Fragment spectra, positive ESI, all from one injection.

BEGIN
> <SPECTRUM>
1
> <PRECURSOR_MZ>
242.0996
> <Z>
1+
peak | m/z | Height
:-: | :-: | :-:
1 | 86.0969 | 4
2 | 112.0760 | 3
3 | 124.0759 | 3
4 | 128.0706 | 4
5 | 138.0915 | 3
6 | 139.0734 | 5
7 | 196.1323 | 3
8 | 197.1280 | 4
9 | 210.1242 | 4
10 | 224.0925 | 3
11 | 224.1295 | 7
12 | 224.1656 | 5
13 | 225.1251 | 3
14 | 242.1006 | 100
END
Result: Likely formula C9H17NO5 ([M+Na]+, ion C9H17NNaO5+). Likely class: Organooxygen compounds. Another ion of the same compound would help confirm this. (p = 0.93). RT = 2.6 min.
Peaks: 86.0969 = C5H12N+; 112.0760 = C6H10NO+; 124.0759 = C7H10NO+; 128.0706 = C6H10NO2+; 138.0915 = C8H12NO+; 139.0734 = C6H12NaO2+; 242.1006 = C9H17NNaO5+ (precursor)

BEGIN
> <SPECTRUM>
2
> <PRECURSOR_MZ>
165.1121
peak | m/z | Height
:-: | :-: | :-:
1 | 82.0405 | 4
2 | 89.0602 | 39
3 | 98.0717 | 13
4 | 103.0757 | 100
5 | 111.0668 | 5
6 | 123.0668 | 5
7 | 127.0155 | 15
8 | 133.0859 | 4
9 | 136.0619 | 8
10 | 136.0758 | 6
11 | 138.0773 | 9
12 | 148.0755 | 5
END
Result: Tentatively Triethylene glycol monomethyl ether, COCCOCCOCCO or a related isomer (C7H16O4, [M+H]+). (p = 0.63). RT = 3.0 min.
Candidates for C7H16O4 [M+H]+, with the chance of each: 35% Triethylene glycol monomethyl ether, COCCOCCOCCO; 65% something else
Peaks: 89.0602 = C4H9O2+ (loss of C3H8O2); 103.0757 = C5H11O2+ (loss of C2H6O2); 133.0859 = C6H13O3+ (loss of CH4O)

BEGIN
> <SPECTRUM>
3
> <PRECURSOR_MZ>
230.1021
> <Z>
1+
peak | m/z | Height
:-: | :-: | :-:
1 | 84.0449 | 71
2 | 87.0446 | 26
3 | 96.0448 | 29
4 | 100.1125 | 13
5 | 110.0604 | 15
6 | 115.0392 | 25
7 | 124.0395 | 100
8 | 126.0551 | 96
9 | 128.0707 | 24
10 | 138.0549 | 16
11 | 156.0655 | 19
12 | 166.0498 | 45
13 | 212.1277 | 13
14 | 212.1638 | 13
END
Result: Likely formula C10H15NO5 ([M+H]+, ion C10H16NO5+). (p = 0.85). RT = 3.1 min.
Peaks: 84.0449 = C4H6NO+; 87.0446 = C4H7O2+; 96.0448 = C5H6NO+; 100.1125 = C6H14N+; 110.0604 = C6H8NO+; 115.0392 = C5H7O3+; 124.0395 = C6H6NO2+; 126.0551 = C6H8NO2+; 128.0707 = C6H10NO2+; 138.0549 = C7H8NO2+ (loss of C3H8O3); 156.0655 = C7H10NO3+ (loss of C3H6O2); 166.0498 = C8H8NO3+ (loss of C2H8O2)

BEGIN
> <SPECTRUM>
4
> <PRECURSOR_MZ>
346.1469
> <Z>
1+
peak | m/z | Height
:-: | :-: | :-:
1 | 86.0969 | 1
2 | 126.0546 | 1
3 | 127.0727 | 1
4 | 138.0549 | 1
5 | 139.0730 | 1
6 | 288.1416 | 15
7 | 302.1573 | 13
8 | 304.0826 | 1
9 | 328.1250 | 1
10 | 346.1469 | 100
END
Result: Likely formula C13H25NO8 ([M+Na]+, ion C13H25NNaO8+). Another ion of the same compound would help confirm this. (p = 0.72). RT = 2.8 min.
Peaks: 139.0730 = C6H12NaO2+; 288.1416 = C11H23NNaO6+ (loss of C2H2O2); 302.1573 = C12H25NNaO6+ (loss of CO2); 346.1469 = C13H25NNaO8+ (precursor)

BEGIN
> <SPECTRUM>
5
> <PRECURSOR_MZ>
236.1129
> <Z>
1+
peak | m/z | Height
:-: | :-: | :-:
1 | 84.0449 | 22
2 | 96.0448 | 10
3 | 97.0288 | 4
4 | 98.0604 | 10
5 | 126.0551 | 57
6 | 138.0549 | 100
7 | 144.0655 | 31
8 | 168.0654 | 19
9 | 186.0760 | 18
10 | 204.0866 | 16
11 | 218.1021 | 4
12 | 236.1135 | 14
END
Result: Likely Methyl 2-acetamido-2-deoxy-glucopyranoside, COC1OC(CO)C(O)C(O)C1NC(C)=O or a close isomer (C9H17NO6, [M+H]+). Likely class: Organooxygen compounds. (p = 0.78). RT = 1.6 min.
Peaks: 84.0449 = C4H6NO+; 96.0448 = C5H6NO+; 98.0604 = C5H8NO+; 126.0551 = C6H8NO2+; 138.0549 = C7H8NO2+ (loss of C2H10O4); 144.0655 = C6H10NO3+ (loss of C3H8O3); 168.0654 = C8H10NO3+ (loss of CH8O3); 186.0760 = C8H12NO4+ (loss of CH6O2); 204.0866 = C8H14NO5+ (loss of CH4O); 236.1135 = C9H18NO6+ (precursor)

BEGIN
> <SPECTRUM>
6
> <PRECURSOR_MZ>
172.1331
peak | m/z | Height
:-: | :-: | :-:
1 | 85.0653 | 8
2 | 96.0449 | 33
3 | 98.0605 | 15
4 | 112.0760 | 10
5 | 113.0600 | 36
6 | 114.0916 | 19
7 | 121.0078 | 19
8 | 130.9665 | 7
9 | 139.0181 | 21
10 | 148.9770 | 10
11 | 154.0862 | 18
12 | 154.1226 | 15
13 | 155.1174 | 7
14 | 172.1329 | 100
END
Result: Likely formula C9H17NO2 ([M+H]+, ion C9H18NO2+). (p = 0.87). RT = 2.1 min.
Peaks: 85.0653 = C5H9O+ (loss of C4H9NO); 98.0605 = C5H8NO+ (loss of C4H10O); 112.0760 = C6H10NO+ (loss of C3H8O); 113.0600 = C6H9O2+ (loss of C3H9N); 114.0916 = C6H12NO+ (loss of C3H6O); 154.1226 = C9H16NO+ (loss of H2O); 172.1329 = C9H18NO2+ (precursor)

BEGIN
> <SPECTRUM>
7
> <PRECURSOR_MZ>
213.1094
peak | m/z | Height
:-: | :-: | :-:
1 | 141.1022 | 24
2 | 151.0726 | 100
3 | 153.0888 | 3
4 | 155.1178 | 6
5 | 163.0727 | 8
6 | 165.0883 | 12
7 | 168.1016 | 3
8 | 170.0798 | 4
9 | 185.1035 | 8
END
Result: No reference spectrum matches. Candidate ion formulas, none certain: C7H13N6O2+, score 0.83. If right, neutral C7H12N6O2, [M+H]+. Under C7H13N6O2+: fragments: 165.0883 C6H9N6+, 163.0727 C6H7N6+. RT = 2.5 min

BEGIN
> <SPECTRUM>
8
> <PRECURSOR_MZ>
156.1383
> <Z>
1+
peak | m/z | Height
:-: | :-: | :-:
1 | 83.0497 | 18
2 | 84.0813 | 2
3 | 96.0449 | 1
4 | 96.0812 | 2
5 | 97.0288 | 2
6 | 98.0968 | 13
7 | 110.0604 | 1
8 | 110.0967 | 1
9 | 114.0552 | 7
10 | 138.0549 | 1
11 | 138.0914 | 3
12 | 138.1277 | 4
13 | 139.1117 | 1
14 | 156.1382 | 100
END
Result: Likely formula C9H17NO ([M+H]+, ion C9H18NO+). (p = 0.83). RT = 1.7 min.
Peaks: 83.0497 = C5H7O+ (loss of C4H11N); 84.0813 = C5H10N+ (loss of C4H8O); 96.0812 = C6H10N+ (loss of C3H8O); 98.0968 = C6H12N+ (loss of C3H6O); 110.0967 = C7H12N+ (loss of C2H6O); 138.1277 = C9H16N+ (loss of H2O); 139.1117 = C9H15O+ (loss of NH3); 156.1382 = C9H18NO+ (precursor)

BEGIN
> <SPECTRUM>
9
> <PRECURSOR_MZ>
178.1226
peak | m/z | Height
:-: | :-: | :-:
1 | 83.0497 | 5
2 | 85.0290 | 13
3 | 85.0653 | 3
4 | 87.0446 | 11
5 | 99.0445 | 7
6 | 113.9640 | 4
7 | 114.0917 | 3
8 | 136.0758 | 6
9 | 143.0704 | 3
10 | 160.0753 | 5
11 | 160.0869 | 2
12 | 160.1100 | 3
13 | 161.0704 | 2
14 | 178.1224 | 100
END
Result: Best ion formula, uncertain: C11H16NO+. RT = 2.4 min

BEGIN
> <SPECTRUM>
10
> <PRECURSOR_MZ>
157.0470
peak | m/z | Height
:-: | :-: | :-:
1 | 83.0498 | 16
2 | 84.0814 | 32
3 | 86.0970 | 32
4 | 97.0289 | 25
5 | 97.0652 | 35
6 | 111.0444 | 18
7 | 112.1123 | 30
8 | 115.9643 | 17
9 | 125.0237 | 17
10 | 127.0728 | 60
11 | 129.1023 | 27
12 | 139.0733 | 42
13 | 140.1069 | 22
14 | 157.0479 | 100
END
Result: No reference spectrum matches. Formula: undetermined. RT = 2.4 min

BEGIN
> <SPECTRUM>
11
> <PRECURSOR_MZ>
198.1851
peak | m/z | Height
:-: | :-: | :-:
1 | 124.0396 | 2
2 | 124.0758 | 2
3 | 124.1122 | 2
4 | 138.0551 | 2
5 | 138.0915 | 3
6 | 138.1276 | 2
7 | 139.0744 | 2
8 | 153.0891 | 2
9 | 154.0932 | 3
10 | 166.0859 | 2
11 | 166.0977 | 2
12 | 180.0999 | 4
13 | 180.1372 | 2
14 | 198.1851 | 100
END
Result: Best ion formula, uncertain: C12H24NO+. The call may need more than this one scan. RT = 2.7 min

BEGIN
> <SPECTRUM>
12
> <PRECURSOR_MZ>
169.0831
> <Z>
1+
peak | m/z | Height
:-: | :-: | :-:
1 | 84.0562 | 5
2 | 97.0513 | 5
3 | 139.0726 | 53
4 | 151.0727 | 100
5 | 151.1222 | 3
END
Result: Best ion formula, uncertain: C5H9N6O+. (p = 0.65). RT = 2.6 min.
Peaks: 84.0562 = C3H6N3+ (loss of C2H3N3O)

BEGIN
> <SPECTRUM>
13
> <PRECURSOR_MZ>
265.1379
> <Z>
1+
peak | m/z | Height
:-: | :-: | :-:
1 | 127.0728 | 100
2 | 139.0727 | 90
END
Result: Tentatively Nc1nc(N)nc(NCNc2nc(N)nc(N)n2)n1 or a related isomer (C7H12N12, [M+H]+). (p = 0.51). RT = 2.4 min.
Candidates for C7H12N12 [M+H]+, with the chance of each: 42% Nc1nc(N)nc(NCNc2nc(N)nc(N)n2)n1; 58% something else

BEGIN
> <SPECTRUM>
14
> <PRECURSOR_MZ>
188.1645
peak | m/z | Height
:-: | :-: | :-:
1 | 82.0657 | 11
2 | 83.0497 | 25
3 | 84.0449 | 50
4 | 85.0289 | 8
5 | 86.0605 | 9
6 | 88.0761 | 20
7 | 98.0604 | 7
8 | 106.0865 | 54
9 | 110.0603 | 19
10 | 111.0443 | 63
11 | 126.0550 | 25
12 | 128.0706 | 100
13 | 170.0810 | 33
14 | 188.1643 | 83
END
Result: Likely formula C10H21NO2 ([M+H]+, ion C10H22NO2+). RT = 2.6 min

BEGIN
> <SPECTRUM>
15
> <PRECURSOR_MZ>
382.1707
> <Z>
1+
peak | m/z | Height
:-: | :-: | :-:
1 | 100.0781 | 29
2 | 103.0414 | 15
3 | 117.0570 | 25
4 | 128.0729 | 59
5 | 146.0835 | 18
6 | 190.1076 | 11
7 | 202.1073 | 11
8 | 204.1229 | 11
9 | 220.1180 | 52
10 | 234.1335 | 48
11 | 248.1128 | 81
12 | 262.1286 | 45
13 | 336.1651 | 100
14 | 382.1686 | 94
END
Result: Likely formula C15H27NO10 ([M+H]+, ion C15H28NO10+). Likely class: Carboxylic acids and derivatives. (p = 0.83). RT = 3.0 min.
Candidates for C15H27NO10 [M+H]+, with the chance of each: 12% COC(=O)COCCOCCN(CCOCCOCC(=O)O)CC(=O)O (in silico); 88% something else
Peaks: 103.0414 = C7H5N+•; 117.0570 = C8H7N+•; 190.1076 = C8H16NO4+; 202.1073 = C9H16NO4+; 204.1229 = C9H18NO4+; 220.1180 = C9H18NO5+; 234.1335 = C10H20NO5+; 248.1128 = C10H18NO6+; 262.1286 = C11H20NO6+; 336.1651 = C14H26NO8+ (loss of CH2O2); 382.1686 = C15H28NO10+ (precursor)

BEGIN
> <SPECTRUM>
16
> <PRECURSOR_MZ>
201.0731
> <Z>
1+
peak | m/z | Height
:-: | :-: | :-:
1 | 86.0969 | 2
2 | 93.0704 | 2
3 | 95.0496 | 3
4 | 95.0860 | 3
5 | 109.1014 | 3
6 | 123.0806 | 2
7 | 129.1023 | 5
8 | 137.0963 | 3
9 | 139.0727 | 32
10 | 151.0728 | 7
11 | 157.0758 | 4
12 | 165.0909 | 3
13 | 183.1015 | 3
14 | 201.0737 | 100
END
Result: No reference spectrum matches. Formula: undetermined. RT = 3.0 min

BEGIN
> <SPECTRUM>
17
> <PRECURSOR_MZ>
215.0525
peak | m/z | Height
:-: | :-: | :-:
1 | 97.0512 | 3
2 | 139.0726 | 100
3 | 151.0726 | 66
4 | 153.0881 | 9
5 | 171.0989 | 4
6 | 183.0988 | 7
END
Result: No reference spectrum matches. Candidate ion formulas, none certain: C7H12NaO6+, score 0.17. RT = 2.1 min

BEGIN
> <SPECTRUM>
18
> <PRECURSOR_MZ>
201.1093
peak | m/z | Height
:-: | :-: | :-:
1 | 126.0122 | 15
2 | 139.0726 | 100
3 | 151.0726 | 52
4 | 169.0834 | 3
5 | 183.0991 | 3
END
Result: Best ion formula, uncertain: C6H13N6O2+. (p = 0.82). RT = 2.7 min.
Candidates for C6H12N6O2 [M+H]+, with the chance of each: 41% COCNc1nc(N)nc(NCO)n1; 59% something else

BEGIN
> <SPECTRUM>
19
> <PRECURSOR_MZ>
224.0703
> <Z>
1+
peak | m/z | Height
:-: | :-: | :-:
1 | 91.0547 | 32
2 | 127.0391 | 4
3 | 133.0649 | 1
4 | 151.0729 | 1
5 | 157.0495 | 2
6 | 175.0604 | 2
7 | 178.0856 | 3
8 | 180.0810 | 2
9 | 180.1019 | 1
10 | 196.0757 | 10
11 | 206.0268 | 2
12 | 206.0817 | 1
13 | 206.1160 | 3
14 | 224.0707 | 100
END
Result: Best ion formula, uncertain: C14H10NO2+. RT = 2.7 min

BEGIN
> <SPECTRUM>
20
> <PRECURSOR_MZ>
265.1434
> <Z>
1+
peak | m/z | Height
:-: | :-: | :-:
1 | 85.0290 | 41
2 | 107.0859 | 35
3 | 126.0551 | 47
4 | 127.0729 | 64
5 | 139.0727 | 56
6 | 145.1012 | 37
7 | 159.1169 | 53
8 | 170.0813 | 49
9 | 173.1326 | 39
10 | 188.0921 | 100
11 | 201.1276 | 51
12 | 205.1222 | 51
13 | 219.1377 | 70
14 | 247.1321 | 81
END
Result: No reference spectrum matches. Formula: undetermined. Mass differences fit H2O to 247.1321, CH2O2 to 219.1377, C2H4O2 to 205.1222, CH2O2 + H2O to 201.1276. Fragments with one fitting formula: 173.1326 C13H17+, 159.1169 C12H15+, 145.1012 C11H13+, 107.0859 C8H11+. RT = 2.3 min

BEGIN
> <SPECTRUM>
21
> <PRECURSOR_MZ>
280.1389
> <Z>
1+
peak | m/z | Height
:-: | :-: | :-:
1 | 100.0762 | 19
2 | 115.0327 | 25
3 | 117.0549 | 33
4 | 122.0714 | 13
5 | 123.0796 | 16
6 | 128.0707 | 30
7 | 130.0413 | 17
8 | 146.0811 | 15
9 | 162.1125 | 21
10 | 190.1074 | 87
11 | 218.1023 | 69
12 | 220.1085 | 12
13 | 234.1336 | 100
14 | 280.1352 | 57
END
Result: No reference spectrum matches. Candidate ion formulas, none certain: C11H22NO7+, score 0.88. If right, neutral C11H21NO7, [M+H]+. Under C11H22NO7+: assigned ions: 234.1336 C10H20NO5+, 218.1023 C9H16NO5+, 190.1074 C8H16NO4+, 162.1125 C7H16NO3+, 146.0811 C6H12NO3+, 128.0707 C6H10NO2+, 123.0796 C8H11O+, 117.0549 C5H9O3+, 100.0762 C5H10NO+. Mass differences fit CH2O2 to 234.1336, C6H12O6 to 100.0762. RT = 1.9 min

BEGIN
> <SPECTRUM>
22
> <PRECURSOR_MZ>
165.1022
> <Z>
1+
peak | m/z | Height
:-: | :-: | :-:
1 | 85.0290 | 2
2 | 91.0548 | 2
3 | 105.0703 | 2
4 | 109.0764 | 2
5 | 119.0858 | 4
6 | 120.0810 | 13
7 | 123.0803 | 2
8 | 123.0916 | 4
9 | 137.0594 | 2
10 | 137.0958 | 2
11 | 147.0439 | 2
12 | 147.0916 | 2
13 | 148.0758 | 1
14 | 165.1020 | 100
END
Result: Likely formula C9H12N2O ([M+H]+, ion C9H13N2O+). (p = 0.74). RT = 2.1 min.
Candidates for C9H12N2O [M+H]+, with the chance of each: 36% NC(=O)C(N)Cc1ccccc1; 64% something else
Peaks: 91.0548 = C7H7+ (loss of C2H6N2O); 105.0703 = C8H9+ (loss of CH4N2O); 109.0764 = C6H9N2+ (loss of C3H4O); 120.0810 = C8H10N+ (loss of CH3NO); 123.0803 = C8H11O+ (loss of CH2N2); 123.0916 = C7H11N2+ (loss of C2H2O); 147.0916 = C9H11N2+ (loss of H2O); 148.0758 = C9H10NO+ (loss of NH3); 165.1020 = C9H13N2O+ (precursor)

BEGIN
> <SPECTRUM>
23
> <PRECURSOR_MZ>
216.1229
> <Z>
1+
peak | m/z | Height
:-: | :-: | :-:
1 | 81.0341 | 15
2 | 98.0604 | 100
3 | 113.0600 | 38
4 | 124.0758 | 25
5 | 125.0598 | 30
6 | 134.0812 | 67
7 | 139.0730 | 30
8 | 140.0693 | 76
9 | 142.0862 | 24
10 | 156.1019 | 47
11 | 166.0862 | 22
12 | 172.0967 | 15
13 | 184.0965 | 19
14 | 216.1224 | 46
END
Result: Likely formula C10H17NO4 ([M+H]+, ion C10H18NO4+). (p = 0.86). RT = 3.1 min.
Peaks: 81.0341 = C5H5O+; 98.0604 = C5H8NO+; 113.0600 = C6H9O2+; 124.0758 = C7H10NO+ (loss of C3H8O3); 125.0598 = C7H9O2+ (loss of C3H9NO2); 134.0812 = C5H12NO3+ (loss of C5H6O); 142.0862 = C7H12NO2+ (loss of C3H6O2); 156.1019 = C8H14NO2+ (loss of C2H4O2); 166.0862 = C9H12NO2+ (loss of CH6O2); 172.0967 = C8H14NO3+ (loss of C2H4O); 184.0965 = C9H14NO3+ (loss of CH4O); 216.1224 = C10H18NO4+ (precursor)

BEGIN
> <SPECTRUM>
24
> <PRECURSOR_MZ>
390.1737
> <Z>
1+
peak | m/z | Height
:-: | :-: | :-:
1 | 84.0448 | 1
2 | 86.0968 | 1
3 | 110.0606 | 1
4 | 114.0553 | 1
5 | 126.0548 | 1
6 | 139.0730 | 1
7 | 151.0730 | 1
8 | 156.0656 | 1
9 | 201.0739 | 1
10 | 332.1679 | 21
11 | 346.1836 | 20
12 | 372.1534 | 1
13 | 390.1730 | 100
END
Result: Likely formula C15H29NO9 ([M+Na]+, ion C15H29NNaO9+). Likely class: Carboxylic acids and derivatives. Another ion of the same compound would help confirm this. (p = 0.88). RT = 3.1 min.
Peaks: 110.0606 = C6H8NO+; 126.0548 = C6H8NO2+; 139.0730 = C6H12NaO2+; 151.0730 = C7H12NaO2+; 156.0656 = C7H10NO3+; 201.0739 = C7H14NaO5+; 332.1679 = C13H27NNaO7+ (loss of C2H2O2); 346.1836 = C14H29NNaO7+ (loss of CO2); 390.1730 = C15H29NNaO9+ (precursor)

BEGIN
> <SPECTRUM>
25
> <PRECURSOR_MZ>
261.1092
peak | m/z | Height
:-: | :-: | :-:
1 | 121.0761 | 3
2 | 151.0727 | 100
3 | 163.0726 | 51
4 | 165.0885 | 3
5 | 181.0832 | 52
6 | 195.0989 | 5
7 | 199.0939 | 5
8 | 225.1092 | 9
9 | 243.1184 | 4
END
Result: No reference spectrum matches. Formula: undetermined. RT = 3.1 min

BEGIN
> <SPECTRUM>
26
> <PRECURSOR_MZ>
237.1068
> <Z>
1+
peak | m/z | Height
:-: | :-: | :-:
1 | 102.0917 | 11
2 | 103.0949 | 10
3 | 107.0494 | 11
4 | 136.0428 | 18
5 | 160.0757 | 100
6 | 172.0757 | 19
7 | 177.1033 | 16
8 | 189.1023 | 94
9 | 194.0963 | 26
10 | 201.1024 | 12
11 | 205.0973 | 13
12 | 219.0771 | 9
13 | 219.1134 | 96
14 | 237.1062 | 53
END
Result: Composition C7H14N6NaO2+; not identified further. Another ion of the same compound would help confirm this. RT = 2.7 min

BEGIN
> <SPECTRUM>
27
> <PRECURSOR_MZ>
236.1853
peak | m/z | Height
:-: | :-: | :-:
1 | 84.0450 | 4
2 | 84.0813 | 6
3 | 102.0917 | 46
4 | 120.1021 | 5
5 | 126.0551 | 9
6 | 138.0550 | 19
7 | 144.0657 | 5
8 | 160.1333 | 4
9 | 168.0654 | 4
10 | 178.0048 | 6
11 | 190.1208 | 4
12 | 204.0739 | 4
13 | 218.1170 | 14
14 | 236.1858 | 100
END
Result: Best ion formula, uncertain: C11H26NO4+. Another ion of the same compound would help confirm this. (p = 0.61). RT = 2.7 min.
Peaks: 84.0450 = C4H6NO+; 84.0813 = C5H10N+; 102.0917 = C5H12NO+; 120.1021 = C5H14NO2+; 160.1333 = C8H18NO2+ (loss of C3H8O2); 236.1858 = C11H26NO4+ (precursor)

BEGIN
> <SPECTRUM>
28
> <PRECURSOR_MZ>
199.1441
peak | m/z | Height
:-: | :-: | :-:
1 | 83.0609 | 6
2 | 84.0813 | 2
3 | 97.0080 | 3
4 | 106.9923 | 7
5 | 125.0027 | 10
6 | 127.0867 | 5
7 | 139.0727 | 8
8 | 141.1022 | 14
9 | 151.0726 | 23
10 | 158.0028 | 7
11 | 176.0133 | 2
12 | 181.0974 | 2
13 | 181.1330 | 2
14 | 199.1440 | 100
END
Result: Best ion formula, uncertain: C10H19N2O2+. RT = 1.7 min

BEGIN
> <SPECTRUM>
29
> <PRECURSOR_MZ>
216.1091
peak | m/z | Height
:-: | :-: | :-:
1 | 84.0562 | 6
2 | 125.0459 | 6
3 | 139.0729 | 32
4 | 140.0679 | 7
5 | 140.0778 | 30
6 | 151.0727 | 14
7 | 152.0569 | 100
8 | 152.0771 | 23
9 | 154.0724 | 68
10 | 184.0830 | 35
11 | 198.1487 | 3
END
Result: Likely formula C7H13N5O3 ([M+H]+, ion C7H14N5O3+). (p = 0.75). RT = 2.1 min.
Peaks: 84.0562 = C3H6N3+; 125.0459 = C4H5N4O+ (loss of C3H9NO2); 152.0569 = C5H6N5O+ (loss of C2H8O2); 154.0724 = C5H8N5O+ (loss of C2H6O2); 184.0830 = C6H10N5O2+ (loss of CH4O)

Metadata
Source given for the study: environmental samples
MS platform: Q Exactive
Preparation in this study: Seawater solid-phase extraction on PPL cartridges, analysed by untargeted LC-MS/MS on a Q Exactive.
Extract: PPL solid-phase extraction
Material: coastal sea water DOM
Data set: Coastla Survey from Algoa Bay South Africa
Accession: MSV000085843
